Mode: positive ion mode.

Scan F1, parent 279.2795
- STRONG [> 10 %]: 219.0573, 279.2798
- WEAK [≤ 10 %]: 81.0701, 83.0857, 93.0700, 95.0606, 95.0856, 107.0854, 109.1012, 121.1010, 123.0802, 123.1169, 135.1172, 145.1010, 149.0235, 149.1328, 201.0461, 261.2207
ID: Fragments with one fitting formula: 149.1328 C11H17+, 135.1172 C10H15+, 123.1169 C9H15+, 121.1010 C9H13+, 109.1012 C8H13+, 107.0854 C8H11+, 95.0856 C7H11+, 95.0606 C5H7N2+, 93.0700 C7H9+, 83.0857 C6H11+, 81.0701 C6H9+. No confident formula. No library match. Elutes at 719 s.

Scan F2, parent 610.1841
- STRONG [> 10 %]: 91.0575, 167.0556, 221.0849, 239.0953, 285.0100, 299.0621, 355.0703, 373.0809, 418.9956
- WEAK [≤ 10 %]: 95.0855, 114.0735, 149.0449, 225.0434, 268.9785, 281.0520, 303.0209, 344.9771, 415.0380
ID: Likely siloxane background ion. Estimated probability 0.95. Elutes at 742 s.

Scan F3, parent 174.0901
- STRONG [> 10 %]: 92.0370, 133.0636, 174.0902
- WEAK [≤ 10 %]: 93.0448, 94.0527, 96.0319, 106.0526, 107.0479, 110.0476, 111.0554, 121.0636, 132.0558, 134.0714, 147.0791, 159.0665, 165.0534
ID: Fragments with one fitting formula: 132.0558 C7H6N3+. No confident formula. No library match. Elutes at 727 s.

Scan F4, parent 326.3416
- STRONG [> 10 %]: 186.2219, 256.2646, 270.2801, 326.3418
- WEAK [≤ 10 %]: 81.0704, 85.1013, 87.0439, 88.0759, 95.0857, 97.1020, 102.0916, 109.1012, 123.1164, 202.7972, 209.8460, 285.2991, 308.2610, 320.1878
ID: Tentatively amylamine-C16:0, CCCCCCCCCCCCCCCC(=O)NCCCCC or a related isomer (C21H43NO, [M+H]+). Estimated probability 0.53. Elutes at 726 s.
Peak assignments: 326.3418 C21H44NO+ (precursor); 270.2801 C17H36NO+ (loss of C4H8); 186.2219 C12H28N+ (loss of C9H16O); 123.1164 C9H15+; 109.1012 C8H13+; 102.0916 C5H12NO+; 97.1020 C7H13+; 95.0857 C7H11+; 88.0759 C4H10NO+; 85.1013 C6H13+; 81.0704 C6H9+

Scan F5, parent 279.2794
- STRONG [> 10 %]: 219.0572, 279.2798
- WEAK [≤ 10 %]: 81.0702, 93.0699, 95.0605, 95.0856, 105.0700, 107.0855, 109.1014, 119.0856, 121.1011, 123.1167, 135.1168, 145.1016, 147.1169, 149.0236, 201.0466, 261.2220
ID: Fragments with one fitting formula: 135.1168 C10H15+, 123.1167 C9H15+, 121.1011 C9H13+, 109.1014 C8H13+, 107.0855 C8H11+, 95.0856 C7H11+, 93.0699 C7H9+, 81.0702 C6H9+. No confident formula. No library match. Elutes at 726 s.

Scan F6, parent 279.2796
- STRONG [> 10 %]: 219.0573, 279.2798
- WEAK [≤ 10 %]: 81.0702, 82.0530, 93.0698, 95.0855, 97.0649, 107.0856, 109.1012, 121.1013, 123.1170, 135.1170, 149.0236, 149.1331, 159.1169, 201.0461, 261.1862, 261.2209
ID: Fragments with one fitting formula: 135.1170 C10H15+, 123.1170 C9H15+, 121.1013 C9H13+, 109.1012 C8H13+, 107.0856 C8H11+, 95.0855 C7H11+, 93.0698 C7H9+, 81.0702 C6H9+. No confident formula. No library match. Elutes at 732 s.

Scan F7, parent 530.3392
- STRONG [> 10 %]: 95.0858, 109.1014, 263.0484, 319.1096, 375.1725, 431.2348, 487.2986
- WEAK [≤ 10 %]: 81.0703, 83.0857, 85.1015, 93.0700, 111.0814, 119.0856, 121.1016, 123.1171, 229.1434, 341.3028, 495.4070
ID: Fragments with one fitting formula: 121.1016 C9H13+, 119.0856 C9H11+, 109.1014 C8H13+, 95.0858 C7H11+, 83.0857 C6H11+, 81.0703 C6H9+. Formula candidates: C31H49NO4P+ (84% of fragment height). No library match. Elutes at 745 s.

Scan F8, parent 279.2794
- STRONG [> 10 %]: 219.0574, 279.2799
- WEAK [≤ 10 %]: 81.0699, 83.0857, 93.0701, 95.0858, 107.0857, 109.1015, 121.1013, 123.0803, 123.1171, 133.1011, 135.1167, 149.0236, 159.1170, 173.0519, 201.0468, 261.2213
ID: Fragments with one fitting formula: 121.1013 C9H13+, 109.1015 C8H13+, 107.0857 C8H11+, 95.0858 C7H11+, 81.0699 C6H9+. No confident formula. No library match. Elutes at 744 s.

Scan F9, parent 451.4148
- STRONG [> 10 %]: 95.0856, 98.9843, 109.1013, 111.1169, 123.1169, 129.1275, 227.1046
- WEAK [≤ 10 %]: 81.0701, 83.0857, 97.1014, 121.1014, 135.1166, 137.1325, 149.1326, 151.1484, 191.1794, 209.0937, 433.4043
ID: Fragments with one fitting formula: 151.1484 C11H19+, 149.1326 C11H17+, 137.1325 C10H17+, 129.1275 C8H17O+, 123.1169 C9H15+, 111.1169 C8H15+, 109.1013 C8H13+, 97.1014 C7H13+, 95.0856 C7H11+, 83.0857 C6H11+, 81.0701 C6H9+. No confident formula. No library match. Elutes at 705 s.

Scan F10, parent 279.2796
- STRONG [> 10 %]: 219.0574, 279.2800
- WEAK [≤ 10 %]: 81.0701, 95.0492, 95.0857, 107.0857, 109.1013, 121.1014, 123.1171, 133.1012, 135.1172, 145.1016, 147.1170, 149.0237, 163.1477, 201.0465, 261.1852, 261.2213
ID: Fragments with one fitting formula: 135.1172 C10H15+, 121.1014 C9H13+, 109.1013 C8H13+, 107.0857 C8H11+, 95.0857 C7H11+, 81.0701 C6H9+. No confident formula. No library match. Elutes at 738 s.

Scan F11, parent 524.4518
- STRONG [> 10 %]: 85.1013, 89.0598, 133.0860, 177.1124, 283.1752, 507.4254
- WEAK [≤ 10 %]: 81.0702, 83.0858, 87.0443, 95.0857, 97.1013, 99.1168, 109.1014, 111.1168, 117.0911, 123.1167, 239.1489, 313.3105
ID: Tentatively CCCCCCCCCCCCCCCCOCCOCCOCCOCCOCCOCCO or a related isomer (C28H58O7, [M+NH4]+). Likely class: Organooxygen compounds. Estimated probability 0.57. Elutes at 714 s.
Chance of each structure for C28H58O7 [M+NH4]+: CCCCCCCCCCCCCCCCOCCOCCOCCOCCOCCOCCO, p=0.57; none of these, p=0.43
Peak assignments: 507.4254 C28H59O7+ (loss of NH3); 283.1752 C12H27O7+; 111.1168 C8H15+; 97.1013 C7H13+; 85.1013 C6H13+; 83.0858 C6H11+

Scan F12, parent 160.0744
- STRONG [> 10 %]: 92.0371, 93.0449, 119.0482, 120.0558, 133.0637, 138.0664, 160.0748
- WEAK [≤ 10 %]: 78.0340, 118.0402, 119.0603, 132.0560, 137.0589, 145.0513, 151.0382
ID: Mass differences fit HCN to 133.0637. Fragments with one fitting formula: 120.0558 C6H6N3+, 119.0603 C7H7N2+, 118.0402 C6H4N3+, 93.0449 C5H5N2+. No confident formula. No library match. Elutes at 738 s.

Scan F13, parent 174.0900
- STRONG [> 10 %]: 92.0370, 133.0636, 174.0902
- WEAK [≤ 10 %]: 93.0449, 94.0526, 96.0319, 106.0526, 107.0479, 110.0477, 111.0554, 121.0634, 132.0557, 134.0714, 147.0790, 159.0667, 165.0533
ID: Fragments with one fitting formula: 132.0557 C7H6N3+. No confident formula. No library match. Elutes at 721 s.

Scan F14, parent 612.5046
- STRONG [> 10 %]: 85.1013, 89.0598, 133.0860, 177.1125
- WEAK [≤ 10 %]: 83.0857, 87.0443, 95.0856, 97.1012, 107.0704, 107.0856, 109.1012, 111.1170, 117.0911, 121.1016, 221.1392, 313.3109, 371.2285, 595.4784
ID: Tentatively CCCCCCCCCCCCCCCCOCCOCCOCCOCCOCCOCCOCCOCCO or a related isomer (C32H66O9, [M+NH4]+). Likely class: Organooxygen compounds. Estimated probability 0.53. Elutes at 712 s.
Chance of each structure for C32H66O9 [M+NH4]+: CCCCCCCCCCCCCCCCOCCOCCOCCOCCOCCOCCOCCOCCO, p=0.53; none of these, p=0.47
Peak assignments: 595.4784 C32H67O9+ (loss of NH3); 371.2285 C16H35O9+; 313.3109 C20H41O2+; 121.1016 C9H13+; 117.0911 C6H13O2+; 109.1012 C8H13+; 97.1012 C7H13+; 95.0856 C7H11+; 87.0443 C4H7O2+; 85.1013 C6H13+; 83.0857 C6H11+

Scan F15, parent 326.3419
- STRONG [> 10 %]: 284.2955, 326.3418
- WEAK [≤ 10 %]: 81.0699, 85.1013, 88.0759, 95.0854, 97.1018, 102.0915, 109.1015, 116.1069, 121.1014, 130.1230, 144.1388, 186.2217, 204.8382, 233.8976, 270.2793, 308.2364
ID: Ion C21H44NO+, likely [M+H]+ of C21H43NO; structure open. Likely class: Fatty Acyls. Estimated probability 0.97. Elutes at 738 s.
Chance of each structure for C21H43NO [M+H]+: N-dodecylnonanamide, CCCCCCCCCCCCNC(=O)CCCCCCCC, p=0.07; CCCCCCCCCCCCNC(=O)CCCCCC(C)C (in silico), p=0.05; N-propyloctadecanamide, CCCCCCCCCCCCCCCCCC(=O)NCCC, p=0.05; amylamine-C16:0, CCCCCCCCCCCCCCCC(=O)NCCCCC, p=0.04; none of these, p=0.79
Peak assignments: 326.3418 C21H44NO+ (precursor); 284.2955 C18H38NO+ (loss of C3H6); 270.2793 C17H36NO+ (loss of C4H8); 186.2217 C12H28N+ (loss of C9H16O); 144.1388 C8H18NO+ (loss of C13H26); 130.1230 C7H16NO+ (loss of C14H28); 121.1014 C9H13+; 116.1069 C6H14NO+; 109.1015 C8H13+; 102.0915 C5H12NO+; 97.1018 C7H13+; 95.0854 C7H11+; 88.0759 C4H10NO+; 85.1013 C6H13+; 81.0699 C6H9+

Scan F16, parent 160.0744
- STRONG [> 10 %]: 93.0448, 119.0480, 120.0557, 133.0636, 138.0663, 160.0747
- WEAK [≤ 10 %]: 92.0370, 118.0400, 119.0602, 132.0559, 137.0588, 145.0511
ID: Mass differences fit HCN to 133.0636. Fragments with one fitting formula: 120.0557 C6H6N3+, 118.0400 C6H4N3+, 93.0448 C5H5N2+. No confident formula. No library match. Elutes at 732 s.

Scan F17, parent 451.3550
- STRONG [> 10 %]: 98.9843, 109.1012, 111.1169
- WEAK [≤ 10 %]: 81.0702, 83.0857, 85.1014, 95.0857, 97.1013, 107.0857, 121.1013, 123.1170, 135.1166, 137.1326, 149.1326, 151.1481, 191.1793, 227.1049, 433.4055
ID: Ion C24H52O5P+, likely [M+H]+ of C24H51O5P; structure open. Likely class: Organic phosphoric acids and derivatives. Estimated probability 0.78. Elutes at 708 s.
Peak assignments: 191.1793 C14H23+; 151.1481 C11H19+; 149.1326 C11H17+; 137.1326 C10H17+; 123.1170 C9H15+; 121.1013 C9H13+; 111.1169 C8H15+; 109.1012 C8H13+; 107.0857 C8H11+; 98.9843 H4O4P+; 97.1013 C7H13+; 95.0857 C7H11+; 83.0857 C6H11+; 81.0702 C6H9+

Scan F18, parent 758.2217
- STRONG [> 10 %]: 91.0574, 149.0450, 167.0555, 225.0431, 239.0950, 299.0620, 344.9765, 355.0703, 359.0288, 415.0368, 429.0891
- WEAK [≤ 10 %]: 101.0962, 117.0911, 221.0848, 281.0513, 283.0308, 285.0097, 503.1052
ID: Likely siloxane background ion. Estimated probability 0.95. Elutes at 708 s.

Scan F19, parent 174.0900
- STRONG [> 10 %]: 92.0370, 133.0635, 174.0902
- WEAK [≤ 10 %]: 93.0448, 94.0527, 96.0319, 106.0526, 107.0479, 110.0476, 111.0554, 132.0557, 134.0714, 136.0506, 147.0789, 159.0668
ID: Fragments with one fitting formula: 134.0714 C7H8N3+, 132.0557 C7H6N3+. No confident formula. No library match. Elutes at 715 s.

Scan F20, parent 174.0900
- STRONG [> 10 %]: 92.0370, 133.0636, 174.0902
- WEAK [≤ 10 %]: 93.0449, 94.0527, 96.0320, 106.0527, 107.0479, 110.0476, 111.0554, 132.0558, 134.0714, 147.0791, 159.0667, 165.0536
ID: Fragments with one fitting formula: 134.0714 C7H8N3+, 132.0558 C7H6N3+. No confident formula. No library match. Elutes at 740 s.

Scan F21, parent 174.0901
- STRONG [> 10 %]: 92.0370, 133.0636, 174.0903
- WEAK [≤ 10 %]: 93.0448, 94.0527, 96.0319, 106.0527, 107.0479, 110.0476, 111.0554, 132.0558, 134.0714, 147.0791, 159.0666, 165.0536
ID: Fragments with one fitting formula: 134.0714 C7H8N3+, 132.0558 C7H6N3+. No confident formula. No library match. Elutes at 745 s.

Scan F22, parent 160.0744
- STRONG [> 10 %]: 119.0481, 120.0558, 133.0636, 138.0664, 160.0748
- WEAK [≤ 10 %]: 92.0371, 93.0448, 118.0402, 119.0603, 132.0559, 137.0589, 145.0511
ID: Mass differences fit HCN to 133.0636. Fragments with one fitting formula: 145.0511 C7H5N4+, 120.0558 C6H6N3+, 118.0402 C6H4N3+, 93.0448 C5H5N2+. No confident formula. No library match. Elutes at 744 s.

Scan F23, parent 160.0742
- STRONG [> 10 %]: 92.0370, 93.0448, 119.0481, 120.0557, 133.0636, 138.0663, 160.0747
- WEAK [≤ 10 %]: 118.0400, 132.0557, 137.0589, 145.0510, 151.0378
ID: Mass differences fit HCN to 133.0636. Fragments with one fitting formula: 145.0510 C7H5N4+, 120.0557 C6H6N3+, 118.0400 C6H4N3+, 93.0448 C5H5N2+. No confident formula. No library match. Elutes at 750 s.

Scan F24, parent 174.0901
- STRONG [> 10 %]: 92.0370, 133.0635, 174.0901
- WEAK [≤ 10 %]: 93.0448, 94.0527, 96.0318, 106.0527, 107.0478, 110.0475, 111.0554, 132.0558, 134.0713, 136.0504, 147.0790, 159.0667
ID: Fragments with one fitting formula: 132.0558 C7H6N3+. No confident formula. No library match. Elutes at 709 s.

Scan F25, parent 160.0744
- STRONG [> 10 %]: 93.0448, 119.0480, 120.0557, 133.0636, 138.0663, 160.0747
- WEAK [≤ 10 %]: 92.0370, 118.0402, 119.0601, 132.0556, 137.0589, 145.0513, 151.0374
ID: Mass differences fit HCN to 133.0636. Fragments with one fitting formula: 120.0557 C6H6N3+, 93.0448 C5H5N2+. No confident formula. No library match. Elutes at 710 s.

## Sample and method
Source given for the study: environmental samples
Mass spectrometer: Q Exactive
Run details: material: aerosol filter extract
Dataset: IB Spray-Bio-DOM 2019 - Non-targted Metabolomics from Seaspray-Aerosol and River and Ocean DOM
